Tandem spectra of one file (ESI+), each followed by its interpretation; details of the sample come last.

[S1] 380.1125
{"data": [[56.0500,16,"C3H6N+"],[70.0291,28,"C3H4NO+"],[72.0811,33,"C4H10N+"],[88.0394,37,"C3H6NO2+"],[104.0529,41,"C4H10NS+"],[130.0501,13,"C5H8NO3+"],[133.0320,20,"C5H9O2S+"],[150.0586,66,"C5H12NO2S+"],[150.0916,45,"C9H12NO+"],[158.0448,22,"C6H8NO4+"],[171.0765,15,"C7H11N2O3+"],[185.0561,37,"C7H9N2O4+"],[196.0972,18,"C10H14NO3+"],[198.1131,14,"C10H16NO3+"],[216.1230,18,"C10H18NO4+"],[231.0612,31,"C8H11N2O6+"],[265.0853,22,"C9H17N2O5S+"],[268.0929,15,"C11H14N3O5+"],[295.1655,100],[296.1689,39],[325.1757,15],[343.1870,24]]}
What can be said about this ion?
Ion formula probably C13H22N3O8S+. (p = 0.58). Observed at 30 s.
Candidates for C13H21N3O8S [M+H]+, with the chance of each: Asp-Asp-Met, CSCCC(NC(=O)C(CC(=O)O)NC(=O)C(N)CC(=O)O)C(=O)O 21%; CSCCC(NC(=O)C(CCC(=O)O)NC(=O)C(N)C(=O)O)C(=O)O (in silico) 3%; other 76%

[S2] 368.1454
{"data": [[60.0449,7,"C2H6NO+"],[66.9526,4],[70.0291,5,"C3H4NO+"],[70.0654,5,"C4H8N+"],[91.8921,4],[109.0652,5,"C7H9O+"],[110.0714,12,"C5H8N3+"],[116.0706,4,"C5H10NO2+"],[120.0810,99,"C8H10N+"],[121.0843,10],[130.0655,15,"C9H8N+"],[143.1071,6,"C8H15O2+"],[209.1413,5],[218.0812,13,"C12H12NO3+"],[230.1007,4],[235.1079,100,"C12H15N2O3+"],[236.1114,17],[252.0734,6],[257.1335,4],[263.1027,12,"C13H15N2O4+"],[287.9534,4],[350.1333,5]]}
Best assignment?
[M+H]+ of C16H21N3O7; a weak lead is Asp-Phe-Ser, NC(CC(=O)O)C(=O)NC(Cc1ccccc1)C(=O)NC(CO)C(=O)O or something close to it. (p = 0.52). Observed at 54 s.
Candidates for C16H21N3O7 [M+H]+, with the chance of each: Asp-Phe-Ser, NC(CC(=O)O)C(=O)NC(Cc1ccccc1)C(=O)NC(CO)C(=O)O 43%; Phe-Asp-Ser, NC(Cc1ccccc1)C(=O)NC(CC(=O)O)C(=O)NC(CO)C(=O)O 5%; other 52%

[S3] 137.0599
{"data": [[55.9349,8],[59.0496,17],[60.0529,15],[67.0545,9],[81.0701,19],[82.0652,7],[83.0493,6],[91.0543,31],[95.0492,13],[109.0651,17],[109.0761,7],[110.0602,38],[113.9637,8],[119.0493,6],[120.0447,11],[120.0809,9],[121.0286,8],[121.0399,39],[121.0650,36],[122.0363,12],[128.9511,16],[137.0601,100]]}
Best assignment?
Mass differences fit H2O to 119.0493, CO to 109.0651, C2H2O to 95.0492, CH2O2 to 91.0543. Low-mass fragments fit 121.0650 C8H9O+, 109.0651 C7H9O+, 95.0492 C6H7O+, 91.0543 C7H7+, 83.0493 C5H7O+, 81.0701 C6H9+, 67.0545 C5H7+, 59.0496 C3H7O+. No formula scored well. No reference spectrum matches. Observed at 34 s.

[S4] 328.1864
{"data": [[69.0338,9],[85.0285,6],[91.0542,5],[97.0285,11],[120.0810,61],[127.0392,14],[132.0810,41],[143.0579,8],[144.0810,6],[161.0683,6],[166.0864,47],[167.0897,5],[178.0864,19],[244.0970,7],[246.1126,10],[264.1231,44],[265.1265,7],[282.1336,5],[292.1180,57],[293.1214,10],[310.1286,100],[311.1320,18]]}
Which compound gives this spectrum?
Low-mass fragments fit 144.0810 C10H10N+, 132.0810 C9H10N+, 127.0392 C6H7O3+, 120.0810 C8H10N+, 97.0285 C5H5O2+, 85.0285 C4H5O2+, 69.0338 C4H5O+. No formula scored well. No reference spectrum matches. Observed at 30 s.

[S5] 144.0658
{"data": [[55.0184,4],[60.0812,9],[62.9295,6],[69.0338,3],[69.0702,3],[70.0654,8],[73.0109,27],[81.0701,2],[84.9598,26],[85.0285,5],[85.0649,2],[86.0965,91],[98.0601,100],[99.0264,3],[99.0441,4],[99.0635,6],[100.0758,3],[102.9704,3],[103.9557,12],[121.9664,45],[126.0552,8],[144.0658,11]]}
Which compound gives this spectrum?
Likely formula C6H9NO3 ([M+H]+, ion C6H10NO3+). Much of the strong signal is not assigned to this ion. Observed at 28 s.

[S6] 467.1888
{"data": [[85.0285,11,"C4H5O2+"],[92.9698,6],[101.1199,7],[115.0391,7,"C5H7O3+"],[120.0810,9],[123.0439,7,"C7H7O2+"],[126.0560,7],[127.0391,7,"C6H7O3+"],[132.0662,8],[133.0497,12,"C5H9O4+"],[155.0705,100,"C8H11O3+"],[156.0736,13],[164.9426,7],[167.0702,9,"C9H11O3+"],[255.8336,8],[258.2353,7],[287.1254,24,"C15H20NaO4+"],[305.1360,94,"C15H22NaO5+"],[306.1404,17],[309.1885,7],[441.1039,10],[467.1892,33,"C21H32NaO10+ precursor"]]}
What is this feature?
Ion formula probably C21H32NaO10+. (p = 0.59). Observed at 92 s.

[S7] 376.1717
{"data": [[72.0811,3],[84.0446,5,"C4H6NO+"],[84.0809,4],[86.0965,59,"C5H12N+"],[102.0551,5,"C4H8NO2+"],[116.0707,4,"C5H10NO2+"],[130.0502,8,"C5H8NO3+"],[148.0606,34,"C5H10NO4+"],[150.0916,6,"C9H12NO+"],[155.1180,8,"C8H15N2O+"],[183.1131,6,"C9H15N2O2+"],[184.0969,7,"C9H14NO3+"],[198.1130,3],[199.0945,3],[201.1238,100,"C9H17N2O3+"],[202.1272,10],[215.1395,3],[216.1232,12,"C10H18NO4+"],[229.1183,17,"C10H17N2O4+"],[293.1496,21],[341.1708,19],[359.1816,4]]}
Which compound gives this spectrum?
[M+H]+ of C15H25N3O8; a weak lead is Asp-Leu-Glu, CC(C)CC(NC(=O)C(N)CC(=O)O)C(=O)NC(CCC(=O)O)C(=O)O or something close to it. (p = 0.51). Observed at 43 s.
Candidates for C15H25N3O8 [M+H]+, with the chance of each: Asp-Ile-Glu, CCC(C)C(NC(=O)C(N)CC(=O)O)C(=O)NC(CCC(=O)O)C(=O)O 11%; Asp-Leu-Glu, CC(C)CC(NC(=O)C(N)CC(=O)O)C(=O)NC(CCC(=O)O)C(=O)O 9%; CC(C)CC(NC(=O)CC(N)C(=O)O)C(=O)NC(CCC(=O)O)C(=O)O (in silico) 4%; other 76%

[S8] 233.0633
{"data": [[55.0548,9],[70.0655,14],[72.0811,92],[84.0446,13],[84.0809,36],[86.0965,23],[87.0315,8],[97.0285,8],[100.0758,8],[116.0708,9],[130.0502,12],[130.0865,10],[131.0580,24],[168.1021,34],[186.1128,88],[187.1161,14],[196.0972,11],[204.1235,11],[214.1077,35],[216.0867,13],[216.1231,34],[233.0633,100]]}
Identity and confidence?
Low-mass fragments fit 130.0502 C5H8NO3+, 97.0285 C5H5O2+, 84.0446 C4H6NO+, 70.0655 C4H8N+, 55.0548 C4H7+. No formula scored well. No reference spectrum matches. Observed at 19 s.

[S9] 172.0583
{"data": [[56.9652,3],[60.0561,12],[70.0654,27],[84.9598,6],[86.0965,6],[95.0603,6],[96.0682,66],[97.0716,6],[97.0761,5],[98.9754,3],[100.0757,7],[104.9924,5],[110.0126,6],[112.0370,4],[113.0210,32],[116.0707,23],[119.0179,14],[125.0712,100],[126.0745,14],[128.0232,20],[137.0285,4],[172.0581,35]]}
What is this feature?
Ion formula probably C5H11NNaO4+. The call may need more than this one scan. Observed at 14 s.

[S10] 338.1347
{"data": [[72.0812,12,"C4H10N+"],[120.0810,100,"C8H10N+"],[130.0654,13,"C9H8N+"],[146.0605,10,"C9H8NO+"],[156.0808,9,"C11H10N+"],[168.0809,12,"C12H10N+"],[170.7916,8],[181.0836,43],[185.2077,8],[188.0561,8,"C7H10NO5+"],[188.0710,26,"C11H10NO2+"],[189.2008,9],[198.2397,8],[218.0814,12,"C12H12NO3+"],[223.1076,9,"C11H15N2O3+"],[223.7447,9],[230.1000,11],[235.1077,100,"C12H15N2O3+"],[236.1109,9],[263.1031,18,"C13H15N2O4+"],[302.1023,16],[302.8612,10]]}
Best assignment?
Ion formula probably C15H20N3O6+. (p = 0.83). Observed at 75 s.
Candidates for C15H19N3O6 [M+H]+, with the chance of each: Asp-Phe-Gly, NC(CC(=O)O)C(=O)NC(Cc1ccccc1)C(=O)NCC(=O)O 34%; Phe-Asp-Gly, NC(Cc1ccccc1)C(=O)NC(CC(=O)O)C(=O)NCC(=O)O 14%; other 52%

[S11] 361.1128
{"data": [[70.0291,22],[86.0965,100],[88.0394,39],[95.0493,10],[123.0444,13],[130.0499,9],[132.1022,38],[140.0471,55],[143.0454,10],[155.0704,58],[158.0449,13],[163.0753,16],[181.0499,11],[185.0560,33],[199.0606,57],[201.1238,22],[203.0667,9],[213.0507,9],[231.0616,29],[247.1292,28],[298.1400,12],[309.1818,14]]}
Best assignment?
Mass differences fit C6H10O5 to 199.0606, C6H12O6 to 181.0499. Low-mass fragments fit 158.0449 C6H8NO4+, 155.0704 C8H11O3+, 143.0454 C5H7N2O3+, 132.1022 C6H14NO2+, 130.0499 C5H8NO3+, 123.0444 C7H7O2+, 95.0493 C6H7O+, 88.0394 C3H6NO2+, 86.0965 C5H12N+, 70.0291 C3H4NO+. No formula scored well. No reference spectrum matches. Observed at 62 s.

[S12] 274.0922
{"data": [[70.0655,19,"C4H8N+"],[84.0446,23,"C4H6NO+"],[86.0966,41,"C5H12N+"],[88.0394,22,"C3H6NO2+"],[97.0285,77,"C5H5O2+"],[109.0286,13,"C6H5O2+"],[114.0552,13,"C5H8NO2+"],[127.0393,12,"C6H7O3+"],[130.0502,100,"C5H8NO3+"],[132.1023,27],[138.0554,29,"C7H8NO2+"],[142.0502,17,"C6H8NO3+"],[156.9810,20],[174.9917,72],[192.0659,18,"C10H10NO3+"],[193.0025,31],[212.1286,14],[226.0713,15,"C10H12NO5+"],[230.1389,62],[238.0712,47,"C11H12NO5+"],[256.0817,19,"C11H14NO6+"],[258.1338,51]]}
What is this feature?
Ion formula probably C11H16NO7+. (p = 0.74). Observed at 21 s.

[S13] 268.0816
{"data": [[87.0442,7,"C4H7O2+"],[91.0543,3],[95.0604,75],[96.0639,3],[99.0806,3],[107.0857,4,"C8H11+"],[109.0649,5,"C7H9O+"],[111.0439,3],[112.0870,28],[115.8636,4],[123.0807,4,"C8H11O+"],[134.0603,7,"C8H8NO+"],[136.0760,78,"C8H10NO+"],[162.0550,19,"C9H8NO2+"],[163.0585,5],[182.0815,5,"C9H12NO3+"],[204.0659,33,"C11H10NO3+"],[205.0692,5],[220.8838,4],[222.0762,100,"C11H12NO4+"],[223.0795,13],[250.1553,13]]}
What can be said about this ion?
Likely formula C12H13NO6 ([M+H]+, ion C12H14NO6+). Class: Carboxylic acids and derivatives. (p = 0.83). Observed at 84 s.
Candidates for C12H13NO6 [M+H]+, with the chance of each: O=C(O)CCc1cc(O)c2n(c1=O)C(C(=O)O)CC2 21%; other 79%

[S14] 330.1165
{"data": [[70.0654,19,"C4H8N+"],[72.0811,20,"C4H10N+"],[84.0809,16,"C5H10N+"],[85.0286,20,"C4H5O2+"],[86.0965,17,"C5H12N+"],[97.0285,19,"C5H5O2+"],[114.0663,10],[115.0390,13,"C5H7O3+"],[116.0708,14,"C5H10NO2+"],[127.0392,18,"C6H7O3+"],[129.1025,14],[145.0499,12,"C6H9O4+"],[147.0766,14],[149.0599,18,"C9H9O2+"],[154.0840,21,"C6H13NNaO2+"],[157.0107,17,"C4H6NaO5+"],[183.0880,17],[196.0949,34,"C8H15NNaO3+"],[232.0942,19],[294.0952,16],[312.1055,21,"C12H19NNaO7+"],[330.1161,100,"C12H21NNaO8+ precursor"]]}
Annotation?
Ion formula probably C12H21NNaO8+. Another ion of the same compound would help confirm this. (p = 0.54). Observed at 24 s.

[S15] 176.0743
{"data": [[56.0500,23,"C3H6N+"],[58.0656,35,"C3H8N+"],[61.0111,9,"C2H5S+"],[73.0110,19,"C3H5S+"],[87.0264,18,"C4H7S+"],[89.0421,30,"C4H9S+"],[90.0373,34,"C3H8NS+"],[97.0649,33,"C6H9O+"],[102.0551,11,"C4H8NO2+"],[113.0422,11,"C6H9S+"],[113.0598,11,"C6H9O2+"],[116.0707,11,"C5H10NO2+"],[125.0029,9],[128.9510,19],[130.0688,100,"C6H12NS+"],[135.9457,9],[141.0550,21],[141.0914,29],[148.1122,11],[159.0477,10,"C7H11O2S+"],[159.0652,9],[176.0748,35,"C7H14NO2S+ precursor"]]}
What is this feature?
Ion formula probably C7H14NO2S+. Class: Carboxylic acids and derivatives. (p = 0.65). Observed at 51 s.
Candidates for C7H13NO2S [M+H]+, with the chance of each: 2,2-dimethyl-1,3-thiazinane-4-carboxylic acid, CC1(C)NC(C(=O)O)CCS1 28%; 2-ethyl-1,3-thiazinane-4-carboxylic acid, CCC1NC(C(=O)O)CCS1 7%; 2,5,5-trimethylthiazolidine-4-carboxylic acid, CC1NC(C(=O)O)C(C)(C)S1 4%; other 61%

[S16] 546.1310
{"data": [[69.0338,27,"C4H5O+"],[70.0655,6],[71.0130,17,"C3H3O2+"],[85.0284,23,"C4H5O2+"],[86.0965,7],[97.0285,46,"C5H5O2+"],[101.0236,5,"C4H5O3+"],[110.0714,5],[113.0235,22,"C5H5O3+"],[131.0343,6,"C5H7O4+"],[141.0185,45,"C6H5O4+"],[155.0340,6,"C7H7O4+"],[159.0290,8,"C6H7O5+"],[187.0241,100,"C7H7O6+"],[188.0272,8],[205.0348,11,"C7H9O7+"],[271.0449,5,"C11H11O8+"],[299.0408,5,"C12H11O9+"],[317.0508,6,"C12H13O10+"],[345.0458,7],[363.0557,6,"C13H15O12+"],[484.5456,5]]}
Best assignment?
Likely formula C18H24O18 ([M+NH4]+, ion C18H28NO18+). Class: Organooxygen compounds. (p = 0.83). Observed at 27 s.

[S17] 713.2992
{"data": [[51.0141,4],[55.9841,4],[84.0445,21,"C4H6NO+"],[120.0810,100,"C8H10N+"],[126.0552,65,"C6H8NO2+"],[138.0554,15,"C7H8NO2+"],[179.8539,6],[186.0764,8,"C8H12NO4+"],[190.0408,7],[204.0869,18,"C8H14NO5+"],[217.0976,9,"C12H13N2O2+"],[231.0979,18,"C9H15N2O5+"],[245.0923,6,"C13H13N2O3+"],[262.1191,19,"C13H16N3O3+"],[324.0144,6],[391.1611,9],[522.2108,6],[553.2807,6]]}
Annotation?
Ion formula probably C30H45N6O14+. (p = 0.61). Observed at 47 s.

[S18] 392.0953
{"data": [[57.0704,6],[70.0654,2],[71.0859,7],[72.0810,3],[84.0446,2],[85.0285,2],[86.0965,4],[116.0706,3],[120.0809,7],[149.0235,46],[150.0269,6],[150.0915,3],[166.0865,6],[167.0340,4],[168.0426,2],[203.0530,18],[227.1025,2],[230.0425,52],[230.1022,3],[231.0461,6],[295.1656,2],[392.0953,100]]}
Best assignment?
Mass differences fit C6H10O5 to 230.0425. Low-mass fragments fit 166.0865 C9H12NO2+, 120.0809 C8H10N+, 116.0706 C5H10NO2+, 86.0965 C5H12N+, 72.0810 C4H10N+, 71.0859 C5H11+, 57.0704 C4H9+. Candidate ion formulas, none certain: C16H19NNaO9+, score 0.38. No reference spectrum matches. Observed at 35 s.

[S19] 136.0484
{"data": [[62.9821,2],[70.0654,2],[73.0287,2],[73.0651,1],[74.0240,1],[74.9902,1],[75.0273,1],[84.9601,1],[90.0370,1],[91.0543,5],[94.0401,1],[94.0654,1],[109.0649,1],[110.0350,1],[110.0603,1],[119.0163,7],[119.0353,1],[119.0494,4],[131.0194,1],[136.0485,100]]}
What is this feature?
Low-mass fragments fit 94.0401 C4H4N3+, 74.0240 C2H4NO2+, 73.0651 C4H9O+, 73.0287 C3H5O2+. No formula scored well. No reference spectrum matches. Observed at 16 s.

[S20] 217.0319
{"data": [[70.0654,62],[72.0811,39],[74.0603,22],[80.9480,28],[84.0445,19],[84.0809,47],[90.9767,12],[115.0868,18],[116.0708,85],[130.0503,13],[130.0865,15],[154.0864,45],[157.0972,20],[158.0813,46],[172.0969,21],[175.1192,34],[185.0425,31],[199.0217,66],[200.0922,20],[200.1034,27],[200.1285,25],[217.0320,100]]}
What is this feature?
Mass differences fit H2O to 199.0217. No formula scored well. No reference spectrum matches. Observed at 19 s.

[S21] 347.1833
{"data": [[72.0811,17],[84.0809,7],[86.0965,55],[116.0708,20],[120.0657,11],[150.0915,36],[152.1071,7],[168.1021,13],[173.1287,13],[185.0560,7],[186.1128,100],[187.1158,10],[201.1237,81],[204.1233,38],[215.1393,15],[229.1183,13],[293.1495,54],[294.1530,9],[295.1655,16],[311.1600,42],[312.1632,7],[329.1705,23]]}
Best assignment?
Low-mass fragments fit 173.1287 C8H17N2O2+, 152.1071 C9H14NO+, 150.0915 C9H12NO+, 120.0657 C4H10NO3+, 116.0708 C5H10NO2+, 86.0965 C5H12N+, 84.0809 C5H10N+, 72.0811 C4H10N+. No formula scored well. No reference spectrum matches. Observed at 38 s.

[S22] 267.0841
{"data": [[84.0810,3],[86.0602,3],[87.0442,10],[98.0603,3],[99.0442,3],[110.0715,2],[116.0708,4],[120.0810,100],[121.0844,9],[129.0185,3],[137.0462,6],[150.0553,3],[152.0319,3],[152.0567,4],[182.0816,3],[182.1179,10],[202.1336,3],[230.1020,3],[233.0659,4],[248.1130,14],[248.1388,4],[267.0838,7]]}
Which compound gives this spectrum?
Low-mass fragments fit 137.0462 C5H5N4O+, 120.0810 C8H10N+, 87.0442 C4H7O2+. Candidate ion formulas, none certain: C9H11N6O4+, score 0.44. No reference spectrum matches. Observed at 29 s.

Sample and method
Source: Homo sapiens
Acquired on: Q Exactive
Study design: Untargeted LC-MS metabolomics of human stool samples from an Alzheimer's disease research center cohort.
Sample metadata: material: stool
Study: U19 Stanford ADRC Samples
